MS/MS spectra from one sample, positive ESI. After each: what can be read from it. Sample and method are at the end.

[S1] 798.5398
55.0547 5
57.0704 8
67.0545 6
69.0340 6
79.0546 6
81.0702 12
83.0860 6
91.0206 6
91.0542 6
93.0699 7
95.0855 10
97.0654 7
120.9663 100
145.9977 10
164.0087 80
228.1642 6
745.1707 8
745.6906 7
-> Small ions: 97.0654 C6H9O+, 95.0855 C7H11+, 93.0699 C7H9+, 91.0542 C7H7+, 83.0860 C6H11+, 81.0702 C6H9+, 79.0546 C6H7+, 69.0340 C4H5O+, 67.0545 C5H7+, 57.0704 C4H9+. Retention 11.8 min.

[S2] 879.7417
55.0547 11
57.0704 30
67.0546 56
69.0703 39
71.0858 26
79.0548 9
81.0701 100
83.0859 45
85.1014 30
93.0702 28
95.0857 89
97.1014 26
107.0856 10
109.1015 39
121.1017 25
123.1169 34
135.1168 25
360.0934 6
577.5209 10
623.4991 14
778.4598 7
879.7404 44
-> Likely formula C55H100O6 ([M+Na]+, ion C55H100NaO6+). Likely class: Glycerolipids. A better scan would help confirm this. Retention 11.6 min.
Annotated peaks: 55.0547 C4H7+; 57.0704 C4H9+; 67.0546 C5H7+; 69.0703 C5H9+; 71.0858 C5H11+; 79.0548 C6H7+; 81.0701 C6H9+; 83.0859 C6H11+; 85.1014 C6H13+; 93.0702 C7H9+; 95.0857 C7H11+; 97.1014 C7H13+; 107.0856 C8H11+; 109.1015 C8H13+; 121.1017 C9H13+; 123.1169 C9H15+; 135.1168 C10H15+; 577.5209 C37H69O4+; 623.4991 C39H68NaO4+; 879.7404 C55H100NaO6+ (precursor)

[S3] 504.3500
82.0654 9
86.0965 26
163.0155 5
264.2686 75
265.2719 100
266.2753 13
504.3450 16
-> Small ions: 86.0965 C5H12N+, 82.0654 C5H8N+. Retention 8.9 min.

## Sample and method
Sample origin: Mus musculus
Instrument: Q Exactive
Preparation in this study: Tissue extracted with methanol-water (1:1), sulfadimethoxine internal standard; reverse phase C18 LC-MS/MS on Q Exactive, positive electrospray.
Extract: methanol-water (1:1)
Method: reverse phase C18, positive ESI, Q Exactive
Project: ABX 3D Mouse Plates 1-16
Accession: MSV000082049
